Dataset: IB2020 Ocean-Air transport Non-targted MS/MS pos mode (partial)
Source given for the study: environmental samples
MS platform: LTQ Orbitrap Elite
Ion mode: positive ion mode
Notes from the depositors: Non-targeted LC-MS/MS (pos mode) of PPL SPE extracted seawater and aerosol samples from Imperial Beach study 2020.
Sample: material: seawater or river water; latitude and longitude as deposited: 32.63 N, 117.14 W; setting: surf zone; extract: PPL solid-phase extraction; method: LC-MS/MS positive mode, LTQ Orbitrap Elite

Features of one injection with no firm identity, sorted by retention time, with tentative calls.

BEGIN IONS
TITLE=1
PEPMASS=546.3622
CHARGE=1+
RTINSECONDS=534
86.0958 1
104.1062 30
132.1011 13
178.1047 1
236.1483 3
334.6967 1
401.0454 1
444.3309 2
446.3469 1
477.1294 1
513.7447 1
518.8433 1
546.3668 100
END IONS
Candidate ion formulas, none certain: C28H52NO9+ (score 0.62, explains 66%). Assuming C28H52NO9+: fragment formulas: 444.3309 C24H46NO6+, 236.1483 C10H22NO5+, 132.1011 C6H14NO2+, 104.1062 C5H14NO+, 86.0958 C5H12N+. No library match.

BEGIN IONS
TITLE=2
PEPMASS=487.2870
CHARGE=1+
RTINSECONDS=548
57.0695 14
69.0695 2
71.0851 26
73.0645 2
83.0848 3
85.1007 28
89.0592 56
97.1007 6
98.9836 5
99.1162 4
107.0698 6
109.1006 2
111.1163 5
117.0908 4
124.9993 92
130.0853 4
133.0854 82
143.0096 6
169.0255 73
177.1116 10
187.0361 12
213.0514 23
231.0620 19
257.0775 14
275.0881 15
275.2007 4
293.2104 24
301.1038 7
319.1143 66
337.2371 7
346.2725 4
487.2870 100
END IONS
Fragments with one fitting formula: 107.0698 C4H11O3+, 97.1007 C7H13+, 89.0592 C4H9O2+, 85.1007 C6H13+, 71.0851 C5H11+, 57.0695 C4H9+. Commonly read as 89.0592 (polyethylene glycol unit), though other structures fit. Candidate ion formulas, none certain: C23H44NaO9+ (score 0.19, explains 77%). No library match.

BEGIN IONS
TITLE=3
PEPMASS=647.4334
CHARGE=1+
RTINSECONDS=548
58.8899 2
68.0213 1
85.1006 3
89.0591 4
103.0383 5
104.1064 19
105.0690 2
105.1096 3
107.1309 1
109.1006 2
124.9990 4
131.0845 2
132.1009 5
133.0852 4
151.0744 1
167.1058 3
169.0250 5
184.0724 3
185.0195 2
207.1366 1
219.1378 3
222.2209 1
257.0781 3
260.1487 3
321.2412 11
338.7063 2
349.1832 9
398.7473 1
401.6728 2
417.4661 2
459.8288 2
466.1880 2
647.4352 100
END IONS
Fragments with one fitting formula: 132.1009 C6H14NO2+, 131.0845 C10H11+, 109.1006 C8H13+, 105.0690 C8H9+, 104.1064 C5H14NO+, 103.0383 C4H7O3+, 89.0591 C4H9O2+, 85.1006 C6H13+. Commonly read as 104.1064 (choline), 89.0591 (polyethylene glycol unit), though other structures fit. Formula: undetermined. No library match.

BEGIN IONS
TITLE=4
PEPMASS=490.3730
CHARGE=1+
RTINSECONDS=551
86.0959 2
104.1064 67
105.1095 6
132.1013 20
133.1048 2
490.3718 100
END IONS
[M+H]+ of C26H51NO7; probably LDGCC 16:0, CCCCCCCCCCCCCCCC(=O)OCC(O)COC(OCC[N+](C)(C)C)C(=O)[O-] or a near isomer.
Annotated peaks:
490.3718 precursor
132.1013 C6H14NO2+
104.1064 C5H14NO+
Ranked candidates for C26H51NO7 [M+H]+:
LDGCC 16:0, CCCCCCCCCCCCCCCC(=O)OCC(O)COC(OCC[N+](C)(C)C)C(=O)[O-], p=84%
not listed, p=16%

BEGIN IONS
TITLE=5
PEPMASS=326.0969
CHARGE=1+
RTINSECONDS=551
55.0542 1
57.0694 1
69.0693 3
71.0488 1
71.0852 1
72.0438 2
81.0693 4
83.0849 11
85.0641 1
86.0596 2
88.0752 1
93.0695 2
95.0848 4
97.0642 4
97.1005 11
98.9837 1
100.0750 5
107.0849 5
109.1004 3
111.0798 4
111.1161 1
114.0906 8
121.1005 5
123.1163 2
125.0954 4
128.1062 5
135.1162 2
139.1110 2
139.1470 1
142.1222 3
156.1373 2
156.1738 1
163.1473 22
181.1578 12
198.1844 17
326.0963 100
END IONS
Fragments with one fitting formula: 128.1062 C7H14NO+, 125.0954 C8H13O+, 123.1163 C9H15+, 121.1005 C9H13+, 114.0906 C6H12NO+, 111.0798 C7H11O+, 109.1004 C8H13+, 107.0849 C8H11+, 100.0750 C5H10NO+, 97.1005 C7H13+, 97.0642 C6H9O+, 95.0848 C7H11+, 93.0695 C7H9+, 86.0596 C4H8NO+, 85.0641 C5H9O+, 83.0849 C6H11+, 81.0693 C6H9+, 72.0438 C3H6NO+, 69.0693 C5H9+, 57.0694 C4H9+. Formula: undetermined. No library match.

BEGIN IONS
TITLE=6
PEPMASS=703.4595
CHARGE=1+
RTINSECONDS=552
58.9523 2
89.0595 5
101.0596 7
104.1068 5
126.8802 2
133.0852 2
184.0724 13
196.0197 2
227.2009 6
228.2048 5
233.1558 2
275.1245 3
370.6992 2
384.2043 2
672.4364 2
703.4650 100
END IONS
Fragments with one fitting formula: 104.1068 C5H14NO+, 101.0596 C5H9O2+, 89.0595 C4H9O2+. Commonly read as 104.1068 (choline), 89.0595 (polyethylene glycol unit), though other structures fit. Formula: undetermined. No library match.

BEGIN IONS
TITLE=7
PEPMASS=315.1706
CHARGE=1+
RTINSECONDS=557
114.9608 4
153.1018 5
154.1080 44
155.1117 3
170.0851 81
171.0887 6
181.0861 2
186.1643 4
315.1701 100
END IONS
Fragments with one fitting formula: 154.1080 C6H12N5+, 153.1018 C8H13N2O+. Formula: undetermined. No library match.

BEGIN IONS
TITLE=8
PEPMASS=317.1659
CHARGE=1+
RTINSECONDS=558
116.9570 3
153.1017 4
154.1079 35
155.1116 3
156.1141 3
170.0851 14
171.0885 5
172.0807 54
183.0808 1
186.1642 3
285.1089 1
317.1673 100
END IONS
Fragments with one fitting formula: 154.1079 C6H12N5+, 153.1017 C8H13N2O+. Formula: undetermined. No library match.

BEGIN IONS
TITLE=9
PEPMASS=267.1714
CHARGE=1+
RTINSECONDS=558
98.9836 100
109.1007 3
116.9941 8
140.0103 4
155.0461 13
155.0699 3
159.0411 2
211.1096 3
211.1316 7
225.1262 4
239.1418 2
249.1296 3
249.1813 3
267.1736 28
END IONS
Likely Tributyl phosphate, CCCCOP(=O)(OCCCC)OCCCC (C12H27O4P, [M+H]+).
Annotated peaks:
267.1736 precursor
155.0461 C4H12O4P+ loss of C8H16
98.9836 H4O4P+ loss of C12H24
Ranked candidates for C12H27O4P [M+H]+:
Tributyl phosphate, CCCCOP(=O)(OCCCC)OCCCC, p=81%
not listed, p=19%

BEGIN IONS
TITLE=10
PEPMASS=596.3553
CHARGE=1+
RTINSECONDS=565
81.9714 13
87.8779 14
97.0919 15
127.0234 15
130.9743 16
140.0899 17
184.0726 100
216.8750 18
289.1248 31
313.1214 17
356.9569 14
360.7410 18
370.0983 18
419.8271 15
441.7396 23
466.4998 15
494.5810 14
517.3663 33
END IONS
Tentatively the lipid PC 20:1;O2 (C28H54NO10P, [M+H]+).

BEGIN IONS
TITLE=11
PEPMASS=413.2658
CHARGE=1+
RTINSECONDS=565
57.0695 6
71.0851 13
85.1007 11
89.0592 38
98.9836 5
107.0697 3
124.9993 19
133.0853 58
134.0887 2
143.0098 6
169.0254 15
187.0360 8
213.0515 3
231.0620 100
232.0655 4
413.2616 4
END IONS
Tentatively 2-[2-(2-tridecoxyethoxy)ethoxy]ethyl dihydrogen phosphate, CCCCCCCCCCCCCOCCOCCOCCOP(=O)(O)O or a related isomer (C19H41O7P, [M+H]+). Class: Organic phosphoric acids and derivatives.
Annotated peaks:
413.2616 precursor
231.0620 C6H16O7P+ loss of C13H26
187.0360 C4H12O6P+
169.0254 C4H10O5P+
143.0098 C2H8O5P+
124.9993 C2H6O4P+
98.9836 H4O4P+
89.0592 C4H9O2+
85.1007 C6H13+
71.0851 C5H11+
57.0695 C4H9+
Ranked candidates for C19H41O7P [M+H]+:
2-[2-(2-tridecoxyethoxy)ethoxy]ethyl dihydrogen phosphate, CCCCCCCCCCCCCOCCOCCOCCOP(=O)(O)O, p=37%
CC(C)CCCCCCCCCCOCCOCCOCCOP(=O)(O)O, p=23%
CCCCCCCCCCCCCOP(=O)(O)OCCOCCOCCO, p=3%
not listed, p=37%

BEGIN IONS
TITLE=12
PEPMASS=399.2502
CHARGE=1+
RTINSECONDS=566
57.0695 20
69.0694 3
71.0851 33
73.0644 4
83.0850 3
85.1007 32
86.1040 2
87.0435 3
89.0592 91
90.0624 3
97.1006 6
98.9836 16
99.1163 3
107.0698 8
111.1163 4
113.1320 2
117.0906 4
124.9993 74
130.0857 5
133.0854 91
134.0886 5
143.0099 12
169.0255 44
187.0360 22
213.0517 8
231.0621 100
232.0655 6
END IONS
Tentatively 2-[2-(2-dodecoxyethoxy)ethoxy]ethyl dihydrogen phosphate, CCCCCCCCCCCCOCCOCCOCCOP(=O)(O)O or a related isomer (C18H39O7P, [M+H]+).
Annotated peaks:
231.0621 C6H16O7P+ loss of C12H24
213.0517 C6H14O6P+ loss of C12H26O
187.0360 C4H12O6P+
169.0255 C4H10O5P+
143.0099 C2H8O5P+
124.9993 C2H6O4P+
117.0906 C6H13O2+
107.0698 C4H11O3+
98.9836 H4O4P+
97.1006 C7H13+
89.0592 C4H9O2+
85.1007 C6H13+
73.0644 C4H9O+
71.0851 C5H11+
57.0695 C4H9+
Ranked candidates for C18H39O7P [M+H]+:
2-[2-(2-dodecoxyethoxy)ethoxy]ethyl dihydrogen phosphate, CCCCCCCCCCCCOCCOCCOCCOP(=O)(O)O, p=39%
not listed, p=61%

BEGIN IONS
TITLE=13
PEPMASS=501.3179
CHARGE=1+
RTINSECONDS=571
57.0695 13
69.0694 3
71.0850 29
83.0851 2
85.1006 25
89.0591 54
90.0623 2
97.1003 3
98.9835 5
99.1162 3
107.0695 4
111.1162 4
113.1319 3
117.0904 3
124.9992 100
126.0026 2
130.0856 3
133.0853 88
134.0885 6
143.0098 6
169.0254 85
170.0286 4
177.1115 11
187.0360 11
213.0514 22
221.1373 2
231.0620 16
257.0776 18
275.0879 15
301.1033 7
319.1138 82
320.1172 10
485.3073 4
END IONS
Tentatively CCCCCCCCCCCCCOCCOCCOCCOCCOCCOP(=O)(O)O or a related isomer (C23H49O9P, [M+H]+). Class: Organic phosphoric acids and derivatives.
Annotated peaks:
319.1138 C10H24O9P+ loss of C13H26
301.1033 C10H22O8P+
275.0879 C8H20O8P+
257.0776 C8H18O7P+
231.0620 C6H16O7P+
213.0514 C6H14O6P+
187.0360 C4H12O6P+
177.1115 C8H17O4+
169.0254 C4H10O5P+
143.0098 C2H8O5P+
124.9992 C2H6O4P+
111.1162 C8H15+
107.0695 C4H11O3+
98.9835 H4O4P+
89.0591 C4H9O2+
85.1006 C6H13+
71.0850 C5H11+
57.0695 C4H9+
Ranked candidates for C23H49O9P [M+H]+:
CCCCCCCCCCCCCOCCOCCOCCOCCOCCOP(=O)(O)O, p=21%
not listed, p=79%

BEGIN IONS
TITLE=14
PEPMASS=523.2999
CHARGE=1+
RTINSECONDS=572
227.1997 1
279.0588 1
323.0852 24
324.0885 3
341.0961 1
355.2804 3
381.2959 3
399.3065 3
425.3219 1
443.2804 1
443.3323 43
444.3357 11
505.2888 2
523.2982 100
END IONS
Likely formula C23H49O9P ([M+Na]+, ion C23H49NaO9P+).
Annotated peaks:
523.2982 precursor
505.2888 C23H47NaO8P+ loss of H2O
443.3323 C23H48NaO6+ loss of HPO3
399.3065 C21H44NaO5+ loss of C2H5O4P
381.2959 C21H42NaO4+ loss of C2H7O5P
355.2804 C19H40NaO4+ loss of C4H9O5P
323.0852 C10H21NaO8P+
Ranked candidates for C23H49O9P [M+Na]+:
CCCCCCCCCCCCCOCCOCCOCCOCCOCCOP(=O)(O)O, p=32%
CC(C)CCCCCCCCCCOCCOCCOCCOCCOCCOP(=O)(O)O (in silico), p=5%
not listed, p=63%

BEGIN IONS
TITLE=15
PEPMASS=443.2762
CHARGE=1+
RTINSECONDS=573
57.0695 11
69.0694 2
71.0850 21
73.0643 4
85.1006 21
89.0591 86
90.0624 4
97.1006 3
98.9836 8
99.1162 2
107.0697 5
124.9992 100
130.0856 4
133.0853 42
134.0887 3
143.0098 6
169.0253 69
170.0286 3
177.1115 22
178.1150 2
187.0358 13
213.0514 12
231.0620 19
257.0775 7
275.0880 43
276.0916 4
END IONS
Tentatively CCCCCCCCCCCCOCCOCCOCCOCCOP(=O)(O)O or a related isomer (C20H43O8P, [M+H]+). Class: Organic phosphoric acids and derivatives.
Annotated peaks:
275.0880 C8H20O8P+ loss of C12H24
257.0775 C8H18O7P+ loss of C12H26O
231.0620 C6H16O7P+
213.0514 C6H14O6P+
187.0358 C4H12O6P+
177.1115 C8H17O4+
169.0253 C4H10O5P+
143.0098 C2H8O5P+
124.9992 C2H6O4P+
107.0697 C4H11O3+
98.9836 H4O4P+
89.0591 C4H9O2+
85.1006 C6H13+
73.0643 C4H9O+
71.0850 C5H11+
57.0695 C4H9+
Ranked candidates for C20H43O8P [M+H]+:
CCCCCCCCCCCCOCCOCCOCCOCCOP(=O)(O)O, p=65%
not listed, p=35%

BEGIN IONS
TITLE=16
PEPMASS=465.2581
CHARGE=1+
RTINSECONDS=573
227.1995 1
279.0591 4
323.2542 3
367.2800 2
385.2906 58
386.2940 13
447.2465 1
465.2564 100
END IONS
[M+Na]+ of C20H43O8P; probably CCCCCCCCCCCCOCCOCCOCCOCCOP(=O)(O)O or a near isomer.
Annotated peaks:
465.2564 precursor
385.2906 C20H42NaO5+ loss of HPO3
323.2542 C18H36NaO3+ loss of C2H7O5P
279.0591 C8H17NaO7P+ loss of C12H26O
Ranked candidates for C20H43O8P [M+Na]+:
CCCCCCCCCCCCOCCOCCOCCOCCOP(=O)(O)O, p=72%
not listed, p=28%
